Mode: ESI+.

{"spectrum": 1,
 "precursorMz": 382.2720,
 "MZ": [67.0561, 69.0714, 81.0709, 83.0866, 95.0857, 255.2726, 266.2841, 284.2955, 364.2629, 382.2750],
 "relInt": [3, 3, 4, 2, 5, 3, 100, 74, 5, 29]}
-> The ion is C18H41NO5P+. A better scan would help confirm this. Eluted at 7.9 min.

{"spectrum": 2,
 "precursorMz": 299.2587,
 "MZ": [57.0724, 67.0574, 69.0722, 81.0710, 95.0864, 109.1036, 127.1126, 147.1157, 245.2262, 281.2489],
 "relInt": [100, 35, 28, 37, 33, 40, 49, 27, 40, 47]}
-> Ion C18H35O3+, likely [M+H]+ of C18H34O3; structure open. Eluted at 7.9 min.

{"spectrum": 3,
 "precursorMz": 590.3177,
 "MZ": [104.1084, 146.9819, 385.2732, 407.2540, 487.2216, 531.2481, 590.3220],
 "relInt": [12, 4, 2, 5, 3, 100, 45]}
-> Tentatively the lipid LPC 22:6 (C30H50NO7P, [M+Na]+). Confidence 0.63. Eluted at 7.6 min.
Peak assignments: 590.3220: precursor; 531.2481: C27H41NaO7P+ (C3H9N lost); 146.9819: C2H5NaO4P+; 104.1084: C5H14NO+

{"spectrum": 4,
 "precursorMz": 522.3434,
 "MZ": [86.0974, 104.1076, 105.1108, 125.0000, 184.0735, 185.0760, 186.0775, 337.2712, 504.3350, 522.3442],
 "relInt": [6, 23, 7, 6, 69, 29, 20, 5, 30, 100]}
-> Tentatively the lipid LPC 18:2 (C26H50NO7P, [M+H]+). The selected precursor is its M+2 isotope peak. Confidence 0.68. Eluted at 7.8 min.

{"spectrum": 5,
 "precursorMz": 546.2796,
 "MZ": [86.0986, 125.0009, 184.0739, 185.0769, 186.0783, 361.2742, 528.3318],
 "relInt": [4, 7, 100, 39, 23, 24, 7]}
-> Tentatively the lipid LPS 20:4 (C26H44NO9P, [M+H]+). Confidence 0.66. Eluted at 7.6 min.
Peak assignments: 361.2742: C23H37O3+; 184.0739: C5H15NO4P+; 125.0009: C2H6O4P+

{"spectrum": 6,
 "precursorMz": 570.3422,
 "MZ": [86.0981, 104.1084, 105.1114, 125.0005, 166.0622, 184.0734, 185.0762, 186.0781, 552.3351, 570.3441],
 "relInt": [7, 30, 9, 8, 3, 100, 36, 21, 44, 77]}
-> Tentatively the lipid LPC 22:6 (C30H50NO7P, [M+H]+). The selected precursor is its M+2 isotope peak. Confidence 0.65. Eluted at 7.6 min.

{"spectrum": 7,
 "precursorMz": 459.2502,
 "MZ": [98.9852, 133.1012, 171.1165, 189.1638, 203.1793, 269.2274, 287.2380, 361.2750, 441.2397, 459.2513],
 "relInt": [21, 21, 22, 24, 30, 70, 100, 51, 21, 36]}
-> Tentatively the lipid LPA 20:4 (C23H39O7P, [M+H]+). Confidence 0.64. Eluted at 7.9 min.
Peak assignments: 459.2513: precursor; 441.2397: C23H38O6P+ (H2O lost); 361.2750: C23H37O3+ (H3PO4 lost); 287.2380: C20H31O+; 269.2274: C20H29+; 203.1793: C15H23+; 189.1638: C14H21+; 171.1165: C13H15+; 133.1012: C10H13+; 98.9852: H4O4P+

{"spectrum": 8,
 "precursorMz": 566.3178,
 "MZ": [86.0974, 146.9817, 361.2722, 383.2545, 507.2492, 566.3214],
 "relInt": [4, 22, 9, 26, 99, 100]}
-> Probably LPC 20:4, C28H50NO7P, as [M+Na]+. A better scan would help confirm this. Confidence 0.81. Eluted at 7.6 min.
Peak assignments: 566.3214: precursor; 507.2492: C25H41NaO7P+ (C3H9N lost); 361.2722: C21H38NaO3+; 146.9817: C2H5NaO4P+

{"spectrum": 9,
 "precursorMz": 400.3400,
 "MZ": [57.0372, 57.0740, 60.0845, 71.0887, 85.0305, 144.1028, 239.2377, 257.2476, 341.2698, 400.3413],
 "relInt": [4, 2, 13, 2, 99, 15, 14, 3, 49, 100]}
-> The ion is C23H46NO4+. A better scan would help confirm this. Eluted at 7.7 min.

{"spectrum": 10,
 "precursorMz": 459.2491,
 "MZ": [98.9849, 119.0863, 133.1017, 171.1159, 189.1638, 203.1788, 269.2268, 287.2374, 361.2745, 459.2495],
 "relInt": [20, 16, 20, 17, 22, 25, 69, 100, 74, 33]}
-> Tentatively the lipid LPA 20:4 (C23H39O7P, [M+H]+). Confidence 0.64. Eluted at 7.9 min.
Peak assignments: 459.2495: precursor; 361.2745: C23H37O3+ (H3PO4 lost); 287.2374: C20H31O+; 269.2268: C20H29+; 203.1788: C15H23+; 189.1638: C14H21+; 133.1017: C10H13+; 119.0863: C9H11+; 98.9849: H4O4P+

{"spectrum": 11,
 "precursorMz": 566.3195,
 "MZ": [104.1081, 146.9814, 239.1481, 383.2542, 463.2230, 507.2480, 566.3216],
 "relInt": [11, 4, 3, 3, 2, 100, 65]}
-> Probably LPC 20:4, C28H50NO7P, as [M+Na]+. Confidence 0.88. Eluted at 7.8 min.
Peak assignments: 566.3216: precursor; 507.2480: C25H41NaO7P+ (C3H9N lost); 104.1081: C5H14NO+

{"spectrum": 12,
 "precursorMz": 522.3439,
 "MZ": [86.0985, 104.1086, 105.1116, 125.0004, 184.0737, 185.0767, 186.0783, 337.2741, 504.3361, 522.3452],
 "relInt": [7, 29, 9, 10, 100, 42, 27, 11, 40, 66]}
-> Probably LPC 18:2, C26H50NO7P, as [M+H]+. The selected precursor is its M+2 isotope peak. Confidence 0.73. Eluted at 7.8 min.

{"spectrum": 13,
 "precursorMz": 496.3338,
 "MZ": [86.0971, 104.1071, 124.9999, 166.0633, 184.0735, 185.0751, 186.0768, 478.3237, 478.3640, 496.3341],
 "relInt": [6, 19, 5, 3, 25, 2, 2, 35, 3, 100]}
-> Small ions: 104.1071 C5H14NO+, 86.0971 C5H12N+. Eluted at 7.8 min.

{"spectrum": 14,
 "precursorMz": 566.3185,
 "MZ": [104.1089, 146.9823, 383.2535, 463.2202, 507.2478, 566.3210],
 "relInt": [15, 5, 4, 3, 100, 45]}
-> Probably LPC 20:4, C28H50NO7P, as [M+Na]+. Confidence 0.88. Eluted at 7.7 min.
Peak assignments: 566.3210: precursor; 507.2478: C25H41NaO7P+ (C3H9N lost); 146.9823: C2H5NaO4P+

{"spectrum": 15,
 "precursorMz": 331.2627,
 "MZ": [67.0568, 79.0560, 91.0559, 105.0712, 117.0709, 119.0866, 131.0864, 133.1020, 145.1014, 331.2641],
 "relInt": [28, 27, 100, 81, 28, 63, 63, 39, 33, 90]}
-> Ion C22H35O2+, likely [M+H]+ of C22H34O2; structure open. Class: Fatty Acyls. Confidence 0.81. Eluted at 7.9 min.
Peak assignments: 331.2641: precursor; 145.1014: C11H13+; 133.1020: C10H13+; 131.0864: C10H11+; 119.0866: C9H11+; 117.0709: C9H9+; 105.0712: C8H9+; 91.0559: C7H7+

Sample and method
Sample origin: Homo sapiens
Instrument: Q-Tof Premier
Study design: Serum metabolomics of human samples analysed by LC-MS on a Q-Tof Premier.
Material: serum
Method: Q-Tof Premier
Project: serum metabolomics
Accession: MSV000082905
